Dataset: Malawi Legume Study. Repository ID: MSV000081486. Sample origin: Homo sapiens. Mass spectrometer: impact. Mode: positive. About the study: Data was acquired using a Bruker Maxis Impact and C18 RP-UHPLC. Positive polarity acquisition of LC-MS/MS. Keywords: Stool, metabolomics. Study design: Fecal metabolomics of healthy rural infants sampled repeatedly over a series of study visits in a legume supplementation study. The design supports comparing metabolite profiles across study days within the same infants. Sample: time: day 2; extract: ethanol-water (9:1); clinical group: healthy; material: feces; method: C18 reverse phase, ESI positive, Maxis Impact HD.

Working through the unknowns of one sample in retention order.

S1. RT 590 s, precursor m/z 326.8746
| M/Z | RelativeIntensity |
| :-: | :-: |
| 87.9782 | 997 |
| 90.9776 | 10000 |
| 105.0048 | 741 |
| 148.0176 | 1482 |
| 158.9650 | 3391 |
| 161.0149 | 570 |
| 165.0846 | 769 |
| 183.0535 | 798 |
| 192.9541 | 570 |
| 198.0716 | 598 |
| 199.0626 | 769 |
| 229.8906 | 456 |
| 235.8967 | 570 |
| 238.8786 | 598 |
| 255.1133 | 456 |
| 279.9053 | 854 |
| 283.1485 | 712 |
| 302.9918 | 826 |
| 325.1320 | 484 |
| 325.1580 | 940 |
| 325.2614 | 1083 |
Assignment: Reads as salt cluster ion (C2H4O4Cl2F3Na3K+). This scan alone may not settle the call. Confidence 0.93.

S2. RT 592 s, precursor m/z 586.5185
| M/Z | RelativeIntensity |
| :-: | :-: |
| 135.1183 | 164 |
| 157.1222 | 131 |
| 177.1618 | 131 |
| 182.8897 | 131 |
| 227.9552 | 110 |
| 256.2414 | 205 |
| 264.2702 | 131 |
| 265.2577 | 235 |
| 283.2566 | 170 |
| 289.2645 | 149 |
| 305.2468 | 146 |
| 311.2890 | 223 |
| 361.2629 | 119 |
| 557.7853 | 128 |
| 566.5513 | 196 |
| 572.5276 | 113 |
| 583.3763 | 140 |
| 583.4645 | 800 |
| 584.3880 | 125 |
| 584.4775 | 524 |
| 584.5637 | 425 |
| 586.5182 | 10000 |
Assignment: The ion is C36H69NNaO3+. Another ion of the same compound would help confirm this.

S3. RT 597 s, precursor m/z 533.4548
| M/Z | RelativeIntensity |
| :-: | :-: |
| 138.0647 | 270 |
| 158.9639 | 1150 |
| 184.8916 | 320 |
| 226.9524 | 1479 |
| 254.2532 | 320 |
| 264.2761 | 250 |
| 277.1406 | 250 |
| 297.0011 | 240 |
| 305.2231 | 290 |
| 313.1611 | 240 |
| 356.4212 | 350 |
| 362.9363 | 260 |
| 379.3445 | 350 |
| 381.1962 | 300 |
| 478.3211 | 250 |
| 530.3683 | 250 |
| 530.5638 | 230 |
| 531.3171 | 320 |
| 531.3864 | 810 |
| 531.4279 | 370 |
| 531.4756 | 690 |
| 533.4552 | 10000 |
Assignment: The ion is C32H62NaO4+. Another ion of the same compound would help confirm this.

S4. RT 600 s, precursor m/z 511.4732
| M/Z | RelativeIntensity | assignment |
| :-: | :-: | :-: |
| 97.1007 | 1359 | C7H13+ |
| 109.1007 | 748 | C8H13+ |
| 135.1204 | 766 |  |
| 137.1309 | 793 | C10H17+ |
| 153.1319 | 556 |  |
| 157.1216 | 611 | C9H17O2+ |
| 171.1383 | 720 | C10H19O2+ |
| 177.1645 | 501 | C13H21+ |
| 197.1758 | 602 |  |
| 211.2074 | 1796 |  |
| 212.2118 | 1140 |  |
| 227.2001 | 602 | C14H27O2+ |
| 229.2189 | 3711 |  |
| 230.2067 | 565 |  |
| 247.2334 | 1732 |  |
| 265.2534 | 10000 | C18H33O+ |
| 266.2551 | 2006 |  |
| 283.2637 | 3901 | C18H35O2+ |
| 284.2670 | 775 |  |
| 475.4606 | 1185 |  |
| 476.4622 | 629 |  |
| 493.4439 | 611 |  |
Assignment: The ion is C32H63O4+. Likely class: Fatty Acyls. This scan alone may not settle the call. Confidence 0.92.

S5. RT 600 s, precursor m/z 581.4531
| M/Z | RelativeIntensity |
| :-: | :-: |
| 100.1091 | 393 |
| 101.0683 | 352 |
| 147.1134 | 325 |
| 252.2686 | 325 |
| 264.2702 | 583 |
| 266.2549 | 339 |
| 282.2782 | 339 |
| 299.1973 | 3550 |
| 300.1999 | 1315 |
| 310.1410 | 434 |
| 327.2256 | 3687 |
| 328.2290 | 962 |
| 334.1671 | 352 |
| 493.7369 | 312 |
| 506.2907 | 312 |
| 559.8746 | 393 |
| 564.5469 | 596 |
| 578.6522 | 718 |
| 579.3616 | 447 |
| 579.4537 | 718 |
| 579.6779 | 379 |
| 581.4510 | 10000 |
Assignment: Tentative composition C36H62NaO4+. This scan alone may not settle the call.

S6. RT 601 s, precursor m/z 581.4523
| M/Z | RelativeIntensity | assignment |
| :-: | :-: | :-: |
| 93.0722 | 258 |  |
| 101.0668 | 250 |  |
| 205.1706 | 233 |  |
| 236.2515 | 302 |  |
| 264.2742 | 276 |  |
| 265.2859 | 310 |  |
| 299.1955 | 4307 | C18H28NaO2+ |
| 300.1994 | 284 |  |
| 301.1994 | 362 |  |
| 327.2285 | 4307 |  |
| 328.2404 | 818 |  |
| 497.4869 | 241 |  |
| 564.5375 | 284 |  |
| 565.5505 | 336 |  |
| 566.5497 | 723 |  |
| 578.4642 | 293 |  |
| 578.6658 | 784 |  |
| 579.3084 | 293 |  |
| 579.3646 | 491 |  |
| 579.5334 | 293 |  |
| 579.6636 | 586 |  |
| 581.4557 | 10000 | C36H62NaO4+ precursor |
Assignment: Tentative composition C36H62NaO4+. This scan alone may not settle the call. Confidence 0.73.
Possible structures for C36H62O4 [M+Na]+ (probability): CCCCCC=CCC=CCC=CCC=CCCCC(=O)OC(CCCCCCCCCCCCC)CC(=O)O: 0.05; CCCCCC=CCC=CCC=CCC=CCCCC(=O)OC(CCCCCCCCCCCCCC)C(=O)O: 0.05; CCCCCC=CCC=CCC=CCC=CCCCC(=O)OC(CCCCCCCC)CCCCCCC(=O)O: 0.04; CCCCCC=CCC=CCC=CCC=CCCCC(=O)OC(CCCCCCCCC)CCCCCC(=O)O: 0.03; CCCCCC=CCC=CCC=CCC=CCCCC(=O)OC(CCCCC)CCCCCCCCCC(=O)O: 0.03; other: 0.80

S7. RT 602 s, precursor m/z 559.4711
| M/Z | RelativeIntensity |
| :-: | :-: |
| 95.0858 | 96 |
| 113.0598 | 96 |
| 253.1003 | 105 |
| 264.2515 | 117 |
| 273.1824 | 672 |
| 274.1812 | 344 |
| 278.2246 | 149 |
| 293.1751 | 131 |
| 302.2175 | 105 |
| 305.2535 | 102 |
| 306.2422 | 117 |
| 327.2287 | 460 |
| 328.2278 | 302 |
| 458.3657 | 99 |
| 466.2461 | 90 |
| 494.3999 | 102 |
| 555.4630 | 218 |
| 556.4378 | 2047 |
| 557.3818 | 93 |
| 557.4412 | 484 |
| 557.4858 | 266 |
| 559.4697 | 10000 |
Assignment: Tentative composition C36H63O4+. This scan alone may not settle the call.

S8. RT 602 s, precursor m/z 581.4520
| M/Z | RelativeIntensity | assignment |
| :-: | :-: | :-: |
| 271.1050 | 152 |  |
| 283.2574 | 218 |  |
| 299.1958 | 3965 | C18H28NaO2+ |
| 300.1778 | 175 |  |
| 300.2013 | 498 |  |
| 301.1956 | 171 |  |
| 327.2271 | 4709 | C20H32NaO2+ |
| 328.2220 | 323 |  |
| 546.4278 | 166 |  |
| 566.5047 | 157 |  |
| 578.6678 | 218 |  |
| 579.4882 | 171 |  |
| 579.6655 | 161 |  |
| 581.4510 | 10000 | C36H62NaO4+ precursor |
Assignment: Ion C36H62NaO4+, likely [M+Na]+ of C36H62O4; structure open. Confidence 0.71.
Possible structures for C36H62O4 [M+Na]+ (probability): CCCCCC=CCC=CCC=CCC=CCCCC(=O)OC(CCCCCCCCCCCCC)CC(=O)O: 0.08; CCCCCC=CCC=CCC=CCC=CCCCC(=O)OC(CCCCCCCCCCCCCC)C(=O)O: 0.07; CCCCCC=CCC=CCC=CCC=CCCCC(=O)OC(CCCCCCCC)CCCCCCC(=O)O: 0.06; CCCCCC=CCC=CCC=CCC=CCCCC(=O)OC(CCCCCCCCC)CCCCCC(=O)O: 0.05; CCCCCC=CCC=CCC=CCC=CCCCC(=O)OC(CCCCC)CCCCCCCCCC(=O)O: 0.05; other: 0.69

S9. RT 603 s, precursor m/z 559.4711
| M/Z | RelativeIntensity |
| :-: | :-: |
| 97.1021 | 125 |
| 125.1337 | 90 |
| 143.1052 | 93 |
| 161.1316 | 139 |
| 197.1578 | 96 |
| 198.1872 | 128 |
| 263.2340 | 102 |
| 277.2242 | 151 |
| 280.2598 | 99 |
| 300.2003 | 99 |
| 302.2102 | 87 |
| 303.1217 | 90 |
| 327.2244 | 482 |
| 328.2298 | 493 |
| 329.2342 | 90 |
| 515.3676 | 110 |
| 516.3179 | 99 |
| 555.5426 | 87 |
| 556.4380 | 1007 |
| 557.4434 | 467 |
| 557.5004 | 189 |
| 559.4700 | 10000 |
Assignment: Tentative composition C36H63O4+. This scan alone may not settle the call.

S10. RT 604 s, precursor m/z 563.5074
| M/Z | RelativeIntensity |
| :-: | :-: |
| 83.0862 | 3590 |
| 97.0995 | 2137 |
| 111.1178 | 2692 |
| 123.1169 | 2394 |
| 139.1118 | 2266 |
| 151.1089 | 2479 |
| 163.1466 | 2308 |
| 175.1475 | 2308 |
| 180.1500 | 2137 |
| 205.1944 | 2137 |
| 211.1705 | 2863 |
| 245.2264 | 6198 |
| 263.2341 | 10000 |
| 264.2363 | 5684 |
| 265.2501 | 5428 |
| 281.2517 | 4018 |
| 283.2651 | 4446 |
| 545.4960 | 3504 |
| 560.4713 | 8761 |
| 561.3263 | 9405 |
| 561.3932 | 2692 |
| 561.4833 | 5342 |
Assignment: Tentative composition C36H67O4+. This scan alone may not settle the call.

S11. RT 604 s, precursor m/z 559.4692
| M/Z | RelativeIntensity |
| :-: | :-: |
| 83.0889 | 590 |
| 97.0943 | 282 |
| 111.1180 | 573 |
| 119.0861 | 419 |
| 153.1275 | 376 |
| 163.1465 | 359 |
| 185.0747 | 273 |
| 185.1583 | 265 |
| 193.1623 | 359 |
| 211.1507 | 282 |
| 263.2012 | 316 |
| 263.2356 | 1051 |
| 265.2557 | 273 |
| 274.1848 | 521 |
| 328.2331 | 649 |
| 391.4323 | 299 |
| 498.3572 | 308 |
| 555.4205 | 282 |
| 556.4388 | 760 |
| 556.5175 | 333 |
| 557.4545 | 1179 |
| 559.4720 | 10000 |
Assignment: Tentative composition C36H63O4+. This scan alone may not settle the call.

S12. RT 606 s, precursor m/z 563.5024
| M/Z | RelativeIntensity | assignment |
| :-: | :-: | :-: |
| 83.0849 | 2361 | C6H11+ |
| 97.1016 | 2211 | C7H13+ |
| 111.1190 | 1824 |  |
| 123.1156 | 3647 | C9H15+ |
| 125.1309 | 2146 | C9H17+ |
| 135.1159 | 1523 | C10H15+ |
| 165.1640 | 1545 | C12H21+ |
| 169.1216 | 2274 | C10H17O2+ |
| 183.1382 | 1888 | C11H19O2+ |
| 197.1555 | 2189 |  |
| 199.1745 | 2510 |  |
| 245.2247 | 3606 | C18H29+ |
| 247.2430 | 3928 | C18H31+ |
| 263.2348 | 10000 | C18H31O+ |
| 264.2399 | 2510 |  |
| 265.2533 | 1503 | C18H33O+ |
| 281.2475 | 4207 | C18H33O2+ |
| 283.2608 | 1760 | C18H35O2+ |
| 560.3814 | 1481 |  |
| 560.4872 | 4377 |  |
| 561.3223 | 5303 |  |
| 561.3885 | 2898 |  |
Assignment: Tentative composition C36H67O4+. Likely class: Fatty Acyls. Confidence 0.80.

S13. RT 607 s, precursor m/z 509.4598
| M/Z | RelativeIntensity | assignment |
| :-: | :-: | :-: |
| 95.0862 | 1656 | C7H11+ |
| 101.0775 | 1094 |  |
| 125.1329 | 1282 | C9H17+ |
| 141.1277 | 969 | C9H17O+ |
| 156.1439 | 1094 |  |
| 163.1508 | 938 |  |
| 167.1430 | 2188 | C11H19O+ |
| 179.1817 | 1750 |  |
| 199.1634 | 1250 |  |
| 211.2020 | 1156 |  |
| 219.2076 | 1469 |  |
| 245.2267 | 3999 | C18H29+ |
| 253.1954 | 1094 | C19H25+ |
| 263.2348 | 10000 | C18H31O+ |
| 264.2474 | 1500 |  |
| 265.2482 | 1719 |  |
| 309.2785 | 5283 | C20H37O2+ |
| 310.2793 | 1250 |  |
| 356.1402 | 906 |  |
| 442.2282 | 1063 |  |
| 465.2055 | 1250 |  |
| 507.2517 | 1031 |  |
Assignment: Tentative composition C32H61O4+. This scan alone may not settle the call. Confidence 0.85.

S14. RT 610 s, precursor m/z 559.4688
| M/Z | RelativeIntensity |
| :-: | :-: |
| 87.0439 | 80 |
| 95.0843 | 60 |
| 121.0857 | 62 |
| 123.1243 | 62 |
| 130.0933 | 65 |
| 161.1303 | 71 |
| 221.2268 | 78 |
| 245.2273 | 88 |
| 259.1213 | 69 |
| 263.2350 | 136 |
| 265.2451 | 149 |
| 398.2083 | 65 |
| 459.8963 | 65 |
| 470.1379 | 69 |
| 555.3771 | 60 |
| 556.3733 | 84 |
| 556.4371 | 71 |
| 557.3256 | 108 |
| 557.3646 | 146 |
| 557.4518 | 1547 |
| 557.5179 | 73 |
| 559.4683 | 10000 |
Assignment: Tentative composition C36H63O4+. This scan alone may not settle the call.

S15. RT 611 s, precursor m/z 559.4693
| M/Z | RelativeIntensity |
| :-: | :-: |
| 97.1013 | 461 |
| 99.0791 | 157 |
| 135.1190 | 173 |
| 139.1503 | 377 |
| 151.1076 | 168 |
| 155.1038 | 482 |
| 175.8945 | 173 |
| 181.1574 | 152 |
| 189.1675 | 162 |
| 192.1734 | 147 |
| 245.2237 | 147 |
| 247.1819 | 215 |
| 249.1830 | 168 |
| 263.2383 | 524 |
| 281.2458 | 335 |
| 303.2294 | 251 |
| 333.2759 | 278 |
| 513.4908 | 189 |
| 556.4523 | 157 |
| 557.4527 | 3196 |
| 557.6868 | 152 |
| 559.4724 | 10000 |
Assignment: Tentative composition C36H63O4+. This scan alone may not settle the call.

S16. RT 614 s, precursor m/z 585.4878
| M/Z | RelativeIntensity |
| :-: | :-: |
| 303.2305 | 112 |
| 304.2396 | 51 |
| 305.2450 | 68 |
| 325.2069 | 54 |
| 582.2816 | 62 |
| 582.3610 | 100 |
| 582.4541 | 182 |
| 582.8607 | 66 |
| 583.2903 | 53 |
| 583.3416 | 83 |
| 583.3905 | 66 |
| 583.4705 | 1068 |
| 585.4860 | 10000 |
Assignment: Tentative composition C36H66NaO4+. Another ion of the same compound would help confirm this.

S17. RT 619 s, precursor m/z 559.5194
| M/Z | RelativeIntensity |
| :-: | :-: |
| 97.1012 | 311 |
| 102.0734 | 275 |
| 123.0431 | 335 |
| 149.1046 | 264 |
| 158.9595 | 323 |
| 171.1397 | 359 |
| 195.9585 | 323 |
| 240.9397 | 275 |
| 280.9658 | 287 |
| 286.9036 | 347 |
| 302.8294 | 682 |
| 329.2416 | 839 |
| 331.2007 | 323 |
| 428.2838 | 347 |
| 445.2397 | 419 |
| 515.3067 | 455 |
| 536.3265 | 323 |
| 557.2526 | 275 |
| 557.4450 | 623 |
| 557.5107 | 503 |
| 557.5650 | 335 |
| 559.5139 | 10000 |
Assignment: Tentative composition C34H68N2NaO2+. Another ion of the same compound would help confirm this.

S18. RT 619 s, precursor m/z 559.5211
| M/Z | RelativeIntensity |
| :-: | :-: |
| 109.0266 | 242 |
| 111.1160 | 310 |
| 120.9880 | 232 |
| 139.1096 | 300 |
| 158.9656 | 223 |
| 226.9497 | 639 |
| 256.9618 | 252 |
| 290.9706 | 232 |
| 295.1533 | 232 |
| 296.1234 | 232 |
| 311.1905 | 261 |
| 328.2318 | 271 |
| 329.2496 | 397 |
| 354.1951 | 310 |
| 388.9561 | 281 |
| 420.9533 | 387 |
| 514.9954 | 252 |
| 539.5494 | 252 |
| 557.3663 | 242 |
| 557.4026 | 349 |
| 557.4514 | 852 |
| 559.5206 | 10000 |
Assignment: Tentative composition C34H68N2NaO2+. Another ion of the same compound would help confirm this.

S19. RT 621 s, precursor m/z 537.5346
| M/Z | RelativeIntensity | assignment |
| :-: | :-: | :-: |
| 89.0619 | 718 |  |
| 93.0732 | 1048 |  |
| 95.0824 | 659 |  |
| 126.9883 | 1138 |  |
| 133.9710 | 629 |  |
| 147.1127 | 718 | C6H15N2O2+ |
| 251.1148 | 659 |  |
| 263.2342 | 869 | C18H31O+ |
| 281.2497 | 1018 |  |
| 281.2964 | 4761 | C18H37N2+ |
| 282.2773 | 10000 | C18H36NO+ |
| 283.2794 | 3442 |  |
| 284.2874 | 2366 |  |
| 285.1667 | 688 |  |
| 299.3062 | 2935 | C18H39N2O+ |
| 300.3026 | 1437 |  |
| 364.1847 | 778 |  |
| 471.6601 | 928 |  |
| 489.0240 | 1108 |  |
| 499.3997 | 748 |  |
| 535.4783 | 659 |  |
| 537.5359 | 7456 | C34H69N2O2+ precursor |
Assignment: Tentative composition C34H69N2O2+. Likely class: Fatty Acyls. Confidence 0.68.
Possible structures for C34H68N2O2 [M+H]+ (probability): N-[2-(hexadecanoylamino)ethyl]hexadecanamide, CCCCCCCCCCCCCCCC(=O)NCCNC(=O)CCCCCCCCCCCCCCC: 0.39; 2-hexyl-N-[2-(2-hexyldecanoylamino)ethyl]decanamide, CCCCCCCCC(CCCCCC)C(=O)NCCNC(=O)C(CCCCCC)CCCCCCCC: 0.05; other: 0.56

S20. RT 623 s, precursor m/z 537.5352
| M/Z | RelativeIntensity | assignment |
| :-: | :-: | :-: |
| 253.9292 | 331 |  |
| 281.2948 | 1969 | C18H37N2+ |
| 282.2797 | 10000 | C18H36NO+ |
| 283.2855 | 2698 |  |
| 299.3060 | 2097 | C18H39N2O+ |
| 300.3062 | 384 |  |
| 537.5370 | 4922 | C34H69N2O2+ precursor |
Assignment: Tentatively N-[2-(hexadecanoylamino)ethyl]hexadecanamide, CCCCCCCCCCCCCCCC(=O)NCCNC(=O)CCCCCCCCCCCCCCC or a related isomer (C34H68N2O2, [M+H]+). Likely class: Fatty Acyls. Confidence 0.65.
Possible structures for C34H68N2O2 [M+H]+ (probability): N-[2-(hexadecanoylamino)ethyl]hexadecanamide, CCCCCCCCCCCCCCCC(=O)NCCNC(=O)CCCCCCCCCCCCCCC: 0.65; other: 0.35

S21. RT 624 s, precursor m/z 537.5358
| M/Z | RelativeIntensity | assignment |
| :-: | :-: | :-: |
| 281.2967 | 1339 | C18H37N2+ |
| 282.2791 | 10000 | C18H36NO+ |
| 283.2827 | 2981 |  |
| 299.3068 | 1565 | C18H39N2O+ |
| 300.3101 | 676 |  |
| 537.5338 | 4907 | C34H69N2O2+ precursor |
Assignment: Tentatively N-[2-(hexadecanoylamino)ethyl]hexadecanamide, CCCCCCCCCCCCCCCC(=O)NCCNC(=O)CCCCCCCCCCCCCCC or a related isomer (C34H68N2O2, [M+H]+). Likely class: Fatty Acyls. Confidence 0.68.
Possible structures for C34H68N2O2 [M+H]+ (probability): N-[2-(hexadecanoylamino)ethyl]hexadecanamide, CCCCCCCCCCCCCCCC(=O)NCCNC(=O)CCCCCCCCCCCCCCC: 0.68; other: 0.32

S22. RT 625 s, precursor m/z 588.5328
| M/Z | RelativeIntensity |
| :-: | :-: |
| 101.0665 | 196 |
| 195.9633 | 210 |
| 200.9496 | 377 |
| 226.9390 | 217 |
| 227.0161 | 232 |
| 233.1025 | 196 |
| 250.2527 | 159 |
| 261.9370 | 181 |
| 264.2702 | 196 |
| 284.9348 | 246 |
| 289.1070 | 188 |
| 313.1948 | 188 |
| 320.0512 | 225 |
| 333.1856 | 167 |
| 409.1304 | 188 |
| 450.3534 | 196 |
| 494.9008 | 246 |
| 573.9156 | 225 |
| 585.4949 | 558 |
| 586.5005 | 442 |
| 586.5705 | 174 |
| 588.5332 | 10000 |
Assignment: Tentative composition C38H70NO3+. This scan alone may not settle the call.
